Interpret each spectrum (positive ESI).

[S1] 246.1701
81.070, 6 (C6H9+)
91.054, 2
105.070, 3
107.086, 3
119.086, 3
121.101, 4
123.117, 6 (C9H15+)
124.087, 25
147.117, 25 (C11H15+)
148.120, 4
157.101, 3
164.152, 3
165.128, 14 (C11H17O+)
175.112, 6 (C12H15O+)
181.178, 5
193.122, 3
195.114, 3
211.133, 5 (C12H19O3+)
227.184, 19
228.187, 2
229.144, 100 (C12H21O4+)
230.147, 15
Call: Tentatively the lipid FA 12:2;O2 (C12H20O4, [M+NH4]+). Retention 97 s.

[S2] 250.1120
121.101, 2
134.046, 4
165.023, 2
182.050, 100 (C6H8N5S+)
183.053, 7
194.050, 17 (C7H8N5S+)
250.112, 67 (C11H16N5S+ precursor)
Call: [M+H]+ of C11H15N5S; best candidate, uncertain: N-(3-methylbut-2-enyl)-2-methylsulfanyl-7H-purin-6-amine, CSc1nc(NCC=C(C)C)c2[nH]cnc2n1. Retention 99 s.
Possible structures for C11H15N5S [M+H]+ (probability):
N-(3-methylbut-2-enyl)-2-methylsulfanyl-7H-purin-6-amine, CSc1nc(NCC=C(C)C)c2[nH]cnc2n1 (0.58)
not listed (0.42)

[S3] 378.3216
81.069, 17 (C6H9+)
85.100, 5 (C6H13+)
93.069, 4
95.085, 16
99.079, 3
107.086, 3
109.101, 10 (C8H13+)
113.096, 8 (C7H13O+)
121.101, 5 (C9H13+)
123.117, 8 (C9H15+)
131.086, 3
133.101, 6 (C10H13+)
135.117, 4
137.133, 7 (C10H17+)
147.117, 4 (C11H15+)
149.133, 8 (C11H17+)
159.117, 3
173.132, 3
195.138, 5 (C12H19O2+)
243.211, 6
261.221, 11 (C18H29O+)
279.232, 100 (C18H31O2+)
280.235, 23
297.242, 42 (C18H33O3+)
298.245, 10
315.253, 4 (C18H35O4+)
344.259, 7
361.285, 18
Call: Likely formula C20H40O5 ([M+NH4]+, ion C20H44NO5+). Retention 102 s.

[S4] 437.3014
81.070, 8 (C6H9+)
83.086, 7 (C6H11+)
84.081, 13 (C5H10N+)
95.086, 10 (C7H11+)
97.101, 17 (C7H13+)
99.081, 6 (C6H11O+)
107.085, 9 (C8H11+)
109.101, 6 (C8H13+)
125.096, 14 (C8H13O+)
130.086, 8 (C6H12NO2+)
149.096, 6 (C10H13O+)
159.117, 5 (C12H15+)
204.175, 100 (C14H22N+)
205.178, 13
258.185, 9 (C17H24NO+)
267.207, 82 (C15H27N2O2+)
268.210, 16
275.212, 10 (C17H27N2O+)
276.196, 98 (C17H26NO2+)
277.198, 19
321.217, 22 (C18H29N2O3+)
339.229, 62 (C18H31N2O4+)
340.231, 13
374.270, 10 (C23H36NO3+)
401.278, 6 (C24H37N2O3+)
419.288, 14 (C24H39N2O4+)
420.290, 6
437.301, 93 (C24H41N2O5+ precursor)
Call: Tentative composition C24H41N2O5+. Retention 105 s.

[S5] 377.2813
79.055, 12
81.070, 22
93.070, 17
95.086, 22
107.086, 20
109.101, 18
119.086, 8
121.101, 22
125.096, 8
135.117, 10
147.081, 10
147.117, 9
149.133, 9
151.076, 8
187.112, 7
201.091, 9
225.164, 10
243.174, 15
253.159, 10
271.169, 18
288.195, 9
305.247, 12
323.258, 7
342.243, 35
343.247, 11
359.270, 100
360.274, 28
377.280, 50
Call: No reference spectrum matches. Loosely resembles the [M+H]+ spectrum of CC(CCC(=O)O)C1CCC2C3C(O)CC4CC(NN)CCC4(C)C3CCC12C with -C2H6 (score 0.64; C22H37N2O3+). Formula candidates: C22H37N2O3+ (77% of fragment height). Mass differences fit H2O to 359.270, H2O + NH3 to 342.243. Small ions: 149.133 C11H17+, 147.117 C11H15+, 135.117 C10H15+, 121.101 C9H13+, 119.086 C9H11+, 109.101 C8H13+, 107.086 C8H11+, 95.086 C7H11+, 93.070 C7H9+, 81.070 C6H9+, 79.055 C6H7+. Retention 94 s.

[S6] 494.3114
81.070, 20 (C6H9+)
95.086, 14 (C7H11+)
109.101, 13 (C8H13+)
134.060, 15 (C8H8NO+)
135.117, 10 (C10H15+)
136.076, 20 (C8H10NO+)
151.112, 24 (C10H15O+)
157.065, 11 (C11H9O+)
163.112, 11 (C11H15O+)
165.055, 22 (C9H9O3+)
182.081, 32 (C9H12NO3+)
245.154, 31 (C16H21O2+)
258.185, 27 (C17H24NO+)
277.216, 26 (C18H29O2+)
287.164, 43 (C18H23O3+)
288.167, 11
304.190, 36 (C18H26NO3+)
312.196, 100 (C17H28O5+•)
313.180, 24
330.207, 52 (C20H28NO3+)
331.211, 12
376.212, 60 (C21H30NO5+)
377.212, 14 (C25H29O3+)
394.275, 13 (C26H36NO2+)
395.257, 14 (C26H35O3+)
412.285, 18 (C26H38NO3+)
430.296, 11 (C26H40NO4+)
476.302, 10 (C27H42NO6+)
Call: Likely formula C27H43NO7 ([M+H]+, ion C27H44NO7+). Retention 92 s.

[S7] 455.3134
81.070, 19 (C6H9+)
95.086, 34 (C7H11+)
107.086, 23 (C8H11+)
109.101, 21 (C8H13+)
119.086, 18 (C9H11+)
121.101, 30 (C9H13+)
133.101, 21 (C10H13+)
135.117, 19 (C10H15+)
140.068, 36
145.101, 18 (C11H13+)
147.117, 15 (C11H15+)
149.096, 23 (C10H13O+)
149.133, 18 (C11H17+)
159.117, 35 (C12H15+)
161.133, 18 (C12H17+)
163.148, 16 (C12H19+)
173.133, 23 (C13H17+)
175.148, 17 (C13H19+)
177.164, 32 (C13H21+)
185.133, 16 (C14H17+)
187.148, 24 (C14H19+)
189.164, 16 (C14H21+)
201.164, 14 (C15H21+)
409.311, 16 (C28H41O2+)
413.267, 100 (C26H37O4+)
414.268, 35
437.302, 19
455.317, 21 (C29H43O4+ precursor)
Call: Tentative composition C29H43O4+. Retention 113 s.

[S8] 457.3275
81.070, 43 (C6H9+)
93.070, 22 (C7H9+)
95.086, 63 (C7H11+)
105.070, 24 (C8H9+)
107.086, 48 (C8H11+)
109.101, 42 (C8H13+)
119.086, 42 (C9H11+)
121.101, 42 (C9H13+)
123.117, 19 (C9H15+)
133.101, 40 (C10H13+)
135.117, 26 (C10H15+)
140.068, 100
145.101, 35 (C11H13+)
147.117, 33 (C11H15+)
149.096, 40 (C10H13O+)
149.133, 30 (C11H17+)
159.117, 42 (C12H15+)
161.133, 39 (C12H17+)
163.149, 27 (C12H19+)
173.133, 38 (C13H17+)
175.148, 30 (C13H19+)
177.164, 22 (C13H21+)
187.149, 38 (C14H19+)
189.164, 33 (C14H21+)
199.148, 19 (C15H19+)
201.164, 35 (C15H21+)
439.319, 18 (C29H43O3+)
447.347, 18
Call: Likely formula C29H44O4 ([M+H]+, ion C29H45O4+). Retention 112 s.

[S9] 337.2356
81.070, 3 (C6H9+)
85.029, 9 (C4H5O2+)
93.070, 3 (C7H9+)
95.086, 4 (C7H11+)
97.029, 4 (C5H5O2+)
97.101, 1 (C7H13+)
107.085, 3 (C8H11+)
109.101, 3 (C8H13+)
119.086, 2 (C9H11+)
121.101, 4 (C9H13+)
123.080, 1 (C8H11O+)
123.117, 1 (C9H15+)
125.096, 2 (C8H13O+)
127.039, 1 (C6H7O3+)
133.101, 1 (C10H13+)
135.117, 1 (C10H15+)
145.101, 1 (C11H13+)
147.117, 1 (C11H15+)
149.096, 1 (C10H13O+)
173.131, 2
175.060, 3
247.135, 2
256.141, 5
301.216, 2
319.191, 3
319.224, 23 (C18H32NaO3+)
320.227, 6
337.235, 100 (C18H34NaO4+ precursor)
Call: Tentative composition C18H34NaO4+. Retention 106 s.

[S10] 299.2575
81.070, 69 (C6H9+)
83.086, 83 (C6H11+)
89.060, 95
93.070, 30 (C7H9+)
95.086, 68 (C7H11+)
97.065, 14 (C6H9O+)
97.101, 100 (C7H13+)
107.086, 33 (C8H11+)
109.101, 51 (C8H13+)
111.117, 40 (C8H15+)
119.086, 22 (C9H11+)
121.101, 45 (C9H13+)
123.117, 26 (C9H15+)
125.133, 15 (C9H17+)
133.086, 66
133.101, 31 (C10H13+)
135.117, 36 (C10H15+)
147.117, 29 (C11H15+)
149.133, 27 (C11H17+)
161.133, 23 (C12H17+)
163.149, 19 (C12H19+)
175.148, 20
177.112, 18
245.227, 37 (C18H29+)
263.237, 36 (C18H31O+)
281.247, 19 (C18H33O2+)
282.279, 28
283.175, 63
Call: Likely formula C18H34O3 ([M+H]+, ion C18H35O3+). Retention 113 s.
Possible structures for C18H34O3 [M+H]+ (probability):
FA 18:1+1O, CCCCCCCCC1OC1CCCCCCCC(=O)O (0.30)
10-Oxooctadecanoic acid, CCCCCCCCC(=O)CCCCCCCCC(=O)O (0.05)
12-Oxooctadecanoic acid, CCCCCCC(=O)CCCCCCCCCCC(=O)O (0.04)
not listed (0.61)

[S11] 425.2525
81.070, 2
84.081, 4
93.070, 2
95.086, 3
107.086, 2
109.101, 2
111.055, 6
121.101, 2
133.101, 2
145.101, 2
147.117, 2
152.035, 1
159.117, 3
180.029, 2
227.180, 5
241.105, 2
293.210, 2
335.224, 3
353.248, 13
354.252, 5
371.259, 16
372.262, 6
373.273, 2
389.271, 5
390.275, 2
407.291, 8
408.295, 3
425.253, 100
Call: Tentative composition C18H37N2O9+. Another ion of the same compound would help confirm this. Retention 94 s.

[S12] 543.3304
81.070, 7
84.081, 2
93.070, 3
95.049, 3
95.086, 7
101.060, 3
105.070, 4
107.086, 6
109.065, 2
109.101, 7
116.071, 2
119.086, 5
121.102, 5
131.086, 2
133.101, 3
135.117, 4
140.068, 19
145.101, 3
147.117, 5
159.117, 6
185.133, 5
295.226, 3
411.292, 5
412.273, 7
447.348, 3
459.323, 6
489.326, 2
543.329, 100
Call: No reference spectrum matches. No formula scored well. Small ions: 159.117 C12H15+, 147.117 C11H15+, 145.101 C11H13+, 135.117 C10H15+, 133.101 C10H13+, 131.086 C10H11+, 121.102 C9H13+, 119.086 C9H11+, 116.071 C5H10NO2+, 109.101 C8H13+, 107.086 C8H11+, 105.070 C8H9+, 95.086 C7H11+, 93.070 C7H9+, 84.081 C5H10N+, 81.070 C6H9+. Retention 98 s.

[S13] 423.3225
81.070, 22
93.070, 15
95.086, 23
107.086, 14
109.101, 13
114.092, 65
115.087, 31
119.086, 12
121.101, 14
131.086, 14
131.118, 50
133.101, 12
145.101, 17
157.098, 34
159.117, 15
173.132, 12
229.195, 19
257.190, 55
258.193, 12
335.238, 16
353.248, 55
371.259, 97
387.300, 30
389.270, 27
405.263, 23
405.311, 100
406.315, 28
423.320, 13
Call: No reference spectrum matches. Formula candidates: C24H43N2O4+ (62% of fragment height). Top candidate: [M+H]+ of C24H42N2O4. If C24H43N2O4+: fragments: 405.311 C24H41N2O3+, 387.300 C24H39N2O2+, 229.195 C17H25+, 173.132 C13H17+, 159.117 C12H15+, 157.098 C7H13N2O2+, 145.101 C11H13+, 133.101 C10H13+, 131.118 C6H15N2O+, 131.086 C10H11+, 121.101 C9H13+, 119.086 C9H11+, 115.087 C5H11N2O+, 114.092 C6H12NO+, 109.101 C8H13+, 107.086 C8H11+, 95.086 C7H11+, 93.070 C7H9+, 81.070 C6H9+. Mass differences fit H2O to 405.311. Retention 108 s.

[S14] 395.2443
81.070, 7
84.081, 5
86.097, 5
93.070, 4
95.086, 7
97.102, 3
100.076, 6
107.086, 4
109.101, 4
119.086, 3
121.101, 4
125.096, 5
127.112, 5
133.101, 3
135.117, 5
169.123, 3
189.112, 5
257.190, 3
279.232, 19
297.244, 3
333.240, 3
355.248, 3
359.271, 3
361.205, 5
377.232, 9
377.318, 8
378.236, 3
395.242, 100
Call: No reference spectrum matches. No formula scored well. Small ions: 135.117 C10H15+, 133.101 C10H13+, 121.101 C9H13+, 119.086 C9H11+, 109.101 C8H13+, 107.086 C8H11+, 97.102 C7H13+, 95.086 C7H11+, 93.070 C7H9+, 86.097 C5H12N+, 84.081 C5H10N+, 81.070 C6H9+. Often a marker: 86.097 (leucine or isoleucine immonium), 84.081 (lysine or pipecolate immonium); isomers are possible. Retention 103 s.

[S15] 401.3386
79.054, 6 (C6H7+)
81.070, 14 (C6H9+)
86.097, 6 (C5H12N+)
93.070, 10 (C7H9+)
95.086, 18 (C7H11+)
97.101, 7 (C7H13+)
99.080, 6 (C6H11O+)
107.086, 11 (C8H11+)
109.101, 12 (C8H13+)
111.081, 6 (C7H11O+)
119.085, 8 (C9H11+)
121.101, 14 (C9H13+)
123.081, 7 (C8H11O+)
123.117, 7 (C9H15+)
125.096, 9 (C8H13O+)
133.101, 8 (C10H13+)
135.081, 6 (C9H11O+)
135.117, 6 (C10H15+)
200.128, 6 (C10H18NO3+)
348.290, 26 (C22H38NO2+)
349.202, 8
349.293, 10
365.317, 27 (C22H41N2O2+)
366.299, 23 (C22H40NO3+)
367.305, 6
383.327, 41 (C22H43N2O3+)
384.331, 11
401.338, 100 (C22H45N2O4+ precursor)
Call: Likely formula C22H44N2O4 ([M+H]+, ion C22H45N2O4+). Retention 95 s.

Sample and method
MS platform: Q Exactive
Sample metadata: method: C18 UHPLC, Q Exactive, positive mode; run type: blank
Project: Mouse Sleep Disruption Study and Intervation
Tags: Sleep Disruption
